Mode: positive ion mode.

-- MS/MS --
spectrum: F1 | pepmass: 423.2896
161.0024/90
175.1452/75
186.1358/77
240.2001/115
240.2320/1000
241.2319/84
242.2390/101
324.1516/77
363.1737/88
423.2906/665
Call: Likely CCCCCCCCCCCC(=O)NCCC[N+](C)(C)CC(O)CS(=O)(=O)[O-] or a close isomer (C20H42N2O5S, [M+H]+). Eluted at 4.6 min.
Chance of each structure for C20H42N2O5S [M+H]+: CCCCCCCCCCCC(=O)NCCC[N+](C)(C)CC(O)CS(=O)(=O)[O-] 0.71; not listed 0.29
Peaks: 423.2906: C20H43N2O5S+ (precursor); 240.2320: C15H30NO+; 175.1452: C8H19N2O2+; 161.0024: C4H5N2O3S+

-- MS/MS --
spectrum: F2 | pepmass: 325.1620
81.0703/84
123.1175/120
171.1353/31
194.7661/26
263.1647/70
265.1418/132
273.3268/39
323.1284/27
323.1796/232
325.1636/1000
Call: Tentative composition C15H26NaO6+. Eluted at 5.0 min.

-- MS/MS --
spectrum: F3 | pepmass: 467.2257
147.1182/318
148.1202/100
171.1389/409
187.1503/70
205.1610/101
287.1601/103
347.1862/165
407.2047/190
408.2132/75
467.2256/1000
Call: Tentative composition C22H36NaO9+. A better scan would help confirm this. Eluted at 4.9 min.
Peaks: 467.2256: C22H36NaO9+ (precursor); 407.2047: C20H32NaO7+ (C2H4O2 lost); 347.1862: C20H27O5+; 171.1389: C10H19O2+

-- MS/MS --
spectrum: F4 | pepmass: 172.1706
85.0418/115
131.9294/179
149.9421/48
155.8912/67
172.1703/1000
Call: The ion is C10H22NO+. A better scan would help confirm this. Eluted at 4.6 min.

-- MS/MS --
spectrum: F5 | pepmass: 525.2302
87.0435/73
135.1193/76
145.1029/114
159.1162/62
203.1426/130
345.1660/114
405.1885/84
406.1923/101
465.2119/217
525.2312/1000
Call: Tentative composition C24H38NaO11+. Eluted at 4.8 min.
Peaks: 525.2312: C24H38NaO11+ (precursor); 405.1885: C20H30NaO7+; 345.1660: C18H26NaO5+; 203.1426: C14H19O+; 159.1162: C12H15+; 87.0435: C4H7O2+

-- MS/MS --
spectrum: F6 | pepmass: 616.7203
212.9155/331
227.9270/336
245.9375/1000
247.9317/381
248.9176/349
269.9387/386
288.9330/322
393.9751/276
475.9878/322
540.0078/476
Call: Likely inorganic or metal-containing ion. Eluted at 4.6 min.

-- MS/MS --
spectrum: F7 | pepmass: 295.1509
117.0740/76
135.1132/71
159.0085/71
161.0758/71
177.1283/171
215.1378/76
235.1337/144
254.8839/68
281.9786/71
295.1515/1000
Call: Tentative composition C14H24NaO5+. A better scan would help confirm this. Eluted at 4.5 min.

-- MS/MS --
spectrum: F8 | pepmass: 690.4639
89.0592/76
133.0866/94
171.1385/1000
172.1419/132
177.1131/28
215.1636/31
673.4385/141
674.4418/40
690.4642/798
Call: [M+NH4]+ of C32H64O14, probably CCCCCCCC(=O)OCCOCCOCCOCCOCCOCCOCCOCCOCCOCCOCCOCCO. Likely class: Fatty Acyls. Eluted at 5.0 min.
Chance of each structure for C32H64O14 [M+NH4]+: CCCCCCCC(=O)OCCOCCOCCOCCOCCOCCOCCOCCOCCOCCOCCOCCO 0.78; not listed 0.22
Peaks: 690.4642: C32H68NO14+ (precursor); 673.4385: C32H65O14+ (NH3 lost); 171.1385: C10H19O2+ from *CCOC(=O)CCCCCCC; 89.0592: C4H9O2+ from *CCOCCO

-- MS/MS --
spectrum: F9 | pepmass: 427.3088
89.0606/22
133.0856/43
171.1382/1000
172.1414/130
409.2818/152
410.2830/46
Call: Ranked ion formulas (unconfirmed): C25H39N4O2+ (61% of fragment height); C22H43N4O2S+ (61% of fragment height). Eluted at 4.9 min.

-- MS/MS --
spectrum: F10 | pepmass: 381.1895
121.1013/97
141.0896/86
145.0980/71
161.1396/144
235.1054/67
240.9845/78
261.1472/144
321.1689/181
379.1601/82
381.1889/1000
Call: Tentative composition C18H30NaO7+. A better scan would help confirm this. Eluted at 4.8 min.

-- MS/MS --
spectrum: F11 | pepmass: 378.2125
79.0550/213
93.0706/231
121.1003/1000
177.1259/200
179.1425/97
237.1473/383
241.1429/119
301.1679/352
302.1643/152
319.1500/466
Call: Ion C17H32NO8+, likely [M+NH4]+ of C17H28O8; structure open. Likely class: Carboxylic acids and derivatives. A better scan would help confirm this. Eluted at 4.6 min.
Chance of each structure for C17H28O8 [M+NH4]+: [5-acetyloxy-3,3-bis(2-acetyloxyethyl)pentyl] acetate, CC(=O)OCCC(CCOC(C)=O)(CCOC(C)=O)CCOC(C)=O 0.13; 4,6,8-triacetyloxynonan-2-yl acetate, CC(=O)OC(C)CC(CC(CC(C)OC(C)=O)OC(C)=O)OC(C)=O 0.10; [(2R,3R,4R,5S)-3,4,5-triacetyloxynonan-2-yl] acetate, CCCCC(OC(C)=O)C(OC(C)=O)C(OC(C)=O)C(C)OC(C)=O 0.05; not listed 0.72
Peaks: 241.1429: C13H21O4+; 237.1473: C14H21O3+; 179.1425: C12H19O+; 121.1003: C9H13+; 93.0706: C7H9+; 79.0550: C6H7+

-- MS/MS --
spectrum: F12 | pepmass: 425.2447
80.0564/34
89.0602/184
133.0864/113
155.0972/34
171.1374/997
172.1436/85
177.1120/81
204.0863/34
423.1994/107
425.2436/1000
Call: Fragments with one fitting formula: 89.0602 C4H9O2+. Possible markers: 89.0602 (polyethylene glycol unit). Eluted at 5.1 min.

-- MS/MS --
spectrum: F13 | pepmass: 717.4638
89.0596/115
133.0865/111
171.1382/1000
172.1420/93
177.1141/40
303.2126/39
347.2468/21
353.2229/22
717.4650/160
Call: [M+H]+ of C34H68O15, probably CCCCCCCC(=O)OCCOCCOCCOCCOCCOCCOCCOCCOCCOCCOCCOCCOCCO. Likely class: Fatty Acyls. Eluted at 5.0 min.
Chance of each structure for C34H68O15 [M+H]+: CCCCCCCC(=O)OCCOCCOCCOCCOCCOCCOCCOCCOCCOCCOCCOCCOCCO 0.75; not listed 0.25
Peaks: 717.4650: C34H69O15+ (precursor); 171.1382: C10H19O2+ from *CCOC(=O)CCCCCCC; 89.0596: C4H9O2+ from *CCOCCO

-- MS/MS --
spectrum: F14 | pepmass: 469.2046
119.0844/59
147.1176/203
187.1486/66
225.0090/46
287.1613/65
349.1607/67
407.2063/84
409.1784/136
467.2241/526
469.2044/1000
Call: Tentative composition C21H34NaO10+. A better scan would help confirm this. Eluted at 4.9 min.

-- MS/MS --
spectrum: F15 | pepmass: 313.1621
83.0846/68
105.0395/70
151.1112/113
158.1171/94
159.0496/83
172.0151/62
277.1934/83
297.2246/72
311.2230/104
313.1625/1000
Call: Tentative composition C14H26NaO6+. Another ion of the same compound would help confirm this. Eluted at 4.8 min.

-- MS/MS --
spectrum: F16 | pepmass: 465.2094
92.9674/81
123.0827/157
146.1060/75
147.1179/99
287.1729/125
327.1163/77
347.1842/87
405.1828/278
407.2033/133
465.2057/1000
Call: Fragments with one fitting formula: 147.1179 C11H15+. Eluted at 4.8 min.

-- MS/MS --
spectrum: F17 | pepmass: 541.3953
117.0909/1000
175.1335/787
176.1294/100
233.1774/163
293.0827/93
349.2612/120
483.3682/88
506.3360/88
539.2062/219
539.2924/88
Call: [M+H]+ of C27H56O10, probably PPG (9), CC(O)COC(C)COC(C)COC(C)COC(C)COC(C)COC(C)COC(C)COC(C)CO. Likely class: Organooxygen compounds. Eluted at 4.7 min.
Chance of each structure for C27H56O10 [M+H]+: PPG (9), CC(O)COC(C)COC(C)COC(C)COC(C)COC(C)COC(C)COC(C)COC(C)CO 0.83; not listed 0.17
Peaks: 175.1335: C9H19O3+; 117.0909: C6H13O2+

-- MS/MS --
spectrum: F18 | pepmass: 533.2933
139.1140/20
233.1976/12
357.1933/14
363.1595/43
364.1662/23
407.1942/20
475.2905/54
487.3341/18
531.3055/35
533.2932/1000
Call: Tentative composition C24H46NaO11+. A better scan would help confirm this. Eluted at 5.0 min.

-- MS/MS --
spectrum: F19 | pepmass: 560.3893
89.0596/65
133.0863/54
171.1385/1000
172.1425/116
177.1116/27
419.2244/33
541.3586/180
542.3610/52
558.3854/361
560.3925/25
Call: Fragments with one fitting formula: 171.1385 C10H19O2+, 89.0596 C4H9O2+. Eluted at 5.0 min.

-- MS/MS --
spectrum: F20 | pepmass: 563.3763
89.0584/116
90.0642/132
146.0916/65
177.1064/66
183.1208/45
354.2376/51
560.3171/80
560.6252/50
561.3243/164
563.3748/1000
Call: Tentative composition C27H56NaO10+. Another ion of the same compound would help confirm this. Eluted at 4.7 min.

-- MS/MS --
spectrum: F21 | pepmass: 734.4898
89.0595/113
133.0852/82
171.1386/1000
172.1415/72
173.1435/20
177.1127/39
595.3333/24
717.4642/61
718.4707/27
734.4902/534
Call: [M+NH4]+ of C34H68O15, probably CCCCCCCC(=O)OCCOCCOCCOCCOCCOCCOCCOCCOCCOCCOCCOCCOCCO. Likely class: Fatty Acyls. Eluted at 5.0 min.
Chance of each structure for C34H68O15 [M+NH4]+: CCCCCCCC(=O)OCCOCCOCCOCCOCCOCCOCCOCCOCCOCCOCCOCCOCCO 0.74; CCCCC(CC)C(=O)OCCOCCOCCOCCOCCOCCOCCOCCOCCOCCOCCOCCOCCO 0.04; not listed 0.22
Peaks: 734.4902: C34H72NO15+ (precursor); 717.4642: C34H69O15+ (NH3 lost); 171.1386: C10H19O2+ from *CCOC(=O)CCCCCCC; 89.0595: C4H9O2+ from *CCOCCO

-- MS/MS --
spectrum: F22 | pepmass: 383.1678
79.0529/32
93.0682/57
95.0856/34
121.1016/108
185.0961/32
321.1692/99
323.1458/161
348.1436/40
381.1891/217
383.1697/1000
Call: Tentative composition C17H28NaO8+. Eluted at 4.6 min.

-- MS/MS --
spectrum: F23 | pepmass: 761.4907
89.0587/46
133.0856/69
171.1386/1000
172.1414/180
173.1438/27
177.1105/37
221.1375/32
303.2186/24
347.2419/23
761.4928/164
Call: Tentatively CCCCCCCC(=O)OCCOCCOCCOCCOCCOCCOCCOCCOCCOCCOCCOCCOCCOCCO (C36H72O16, [M+H]+). Likely class: Fatty Acyls. Eluted at 5.0 min.
Chance of each structure for C36H72O16 [M+H]+: CCCCCCCC(=O)OCCOCCOCCOCCOCCOCCOCCOCCOCCOCCOCCOCCOCCOCCO 0.68; CCCCC(CC)C(=O)OCCOCCOCCOCCOCCOCCOCCOCCOCCOCCOCCOCCOCCOCCO 0.06; not listed 0.26
Peaks: 761.4928: C36H73O16+ (precursor); 171.1386: C10H19O2+

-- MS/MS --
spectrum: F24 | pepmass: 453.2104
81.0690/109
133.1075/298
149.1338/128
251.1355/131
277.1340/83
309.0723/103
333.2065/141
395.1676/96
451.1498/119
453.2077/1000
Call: Tentative composition C21H34NaO9+. A better scan would help confirm this. Eluted at 4.7 min.

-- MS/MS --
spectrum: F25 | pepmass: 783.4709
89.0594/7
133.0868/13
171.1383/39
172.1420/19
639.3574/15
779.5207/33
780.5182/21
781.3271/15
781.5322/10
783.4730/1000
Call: Tentatively CCCCCCCC(=O)OCCOCCOCCOCCOCCOCCOCCOCCOCCOCCOCCOCCOCCOCCO (C36H72O16, [M+Na]+). Eluted at 5.1 min.

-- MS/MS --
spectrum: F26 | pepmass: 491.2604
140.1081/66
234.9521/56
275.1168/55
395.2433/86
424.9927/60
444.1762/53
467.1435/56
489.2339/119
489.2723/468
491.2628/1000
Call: Tentative composition C25H40NaO8+. A better scan would help confirm this. Eluted at 4.9 min.

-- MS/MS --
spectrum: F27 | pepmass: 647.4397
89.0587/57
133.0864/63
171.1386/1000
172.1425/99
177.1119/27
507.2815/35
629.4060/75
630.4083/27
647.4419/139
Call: Fragments with one fitting formula: 171.1386 C10H19O2+. Eluted at 5.0 min.

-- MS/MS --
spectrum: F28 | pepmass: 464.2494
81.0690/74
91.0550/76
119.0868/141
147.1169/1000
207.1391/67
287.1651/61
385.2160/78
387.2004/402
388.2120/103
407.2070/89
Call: Tentative composition C21H38NO10+. Eluted at 4.9 min.
Peaks: 388.2120: C19H32O8+•; 387.2004: C19H31O8+ (C2H7NO2 lost); 287.1651: C18H23O3+; 207.1391: C13H19O2+; 147.1169: C11H15+; 91.0550: C7H7+; 81.0690: C6H9+

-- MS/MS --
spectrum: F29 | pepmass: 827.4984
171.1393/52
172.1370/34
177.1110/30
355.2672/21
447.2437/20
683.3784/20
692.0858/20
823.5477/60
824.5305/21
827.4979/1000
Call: Tentative composition C38H76NaO17+. Another ion of the same compound would help confirm this. Eluted at 5.1 min.

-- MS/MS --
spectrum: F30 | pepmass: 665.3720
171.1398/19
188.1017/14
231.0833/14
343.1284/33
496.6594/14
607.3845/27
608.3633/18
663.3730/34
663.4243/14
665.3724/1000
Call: The ion is C30H58NaO14+. Another ion of the same compound would help confirm this. Eluted at 5.0 min.

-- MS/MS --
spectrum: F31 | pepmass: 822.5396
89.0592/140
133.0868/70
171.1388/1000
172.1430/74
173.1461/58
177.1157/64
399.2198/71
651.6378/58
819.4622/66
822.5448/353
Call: Tentatively CCCCCCCC(=O)OCCOCCOCCOCCOCCOCCOCCOCCOCCOCCOCCOCCOCCOCCOCCO (C38H76O17, [M+NH4]+). Likely class: Fatty Acyls. A better scan would help confirm this. Eluted at 5.1 min.
Chance of each structure for C38H76O17 [M+NH4]+: CCCCCCCC(=O)OCCOCCOCCOCCOCCOCCOCCOCCOCCOCCOCCOCCOCCOCCOCCO 0.61; CCCCC(CC)C(=O)OCCOCCOCCOCCOCCOCCOCCOCCOCCOCCOCCOCCOCCOCCOCCO 0.03; not listed 0.36
Peaks: 822.5448: C38H80NO17+ (precursor); 171.1388: C10H19O2+; 89.0592: C4H9O2+

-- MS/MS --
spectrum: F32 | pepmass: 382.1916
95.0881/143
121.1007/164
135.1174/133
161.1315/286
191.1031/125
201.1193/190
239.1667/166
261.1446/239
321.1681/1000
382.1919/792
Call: Fragments with one fitting formula: 135.1174 C10H15+, 121.1007 C9H13+. Eluted at 4.7 min.

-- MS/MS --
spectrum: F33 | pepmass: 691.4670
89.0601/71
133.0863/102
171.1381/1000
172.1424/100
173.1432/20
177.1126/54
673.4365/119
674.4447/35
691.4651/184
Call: [M+NH4]+ of C32H64O14, probably CCCCCCCC(=O)OCCOCCOCCOCCOCCOCCOCCOCCOCCOCCOCCOCCO. Likely class: Fatty Acyls. What was isolated is the M+1 isotope of that ion. Eluted at 5.0 min.

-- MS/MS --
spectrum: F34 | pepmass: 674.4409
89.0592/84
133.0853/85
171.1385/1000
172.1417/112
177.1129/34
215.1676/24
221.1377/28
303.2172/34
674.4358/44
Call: Ranked ion formulas (unconfirmed): C42H60NO6+ (84% of fragment height). Fragments with one fitting formula: 171.1385 C10H19O2+, 89.0592 C4H9O2+. Eluted at 5.0 min.

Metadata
Organism or sample type: Homo sapiens
Instrument: maXis impact HD
Material: stool (fecal swab)
Extract: 90% ethanol-water
Method: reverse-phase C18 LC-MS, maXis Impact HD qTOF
Dataset: American Gut Phase 1 - Metabolomics
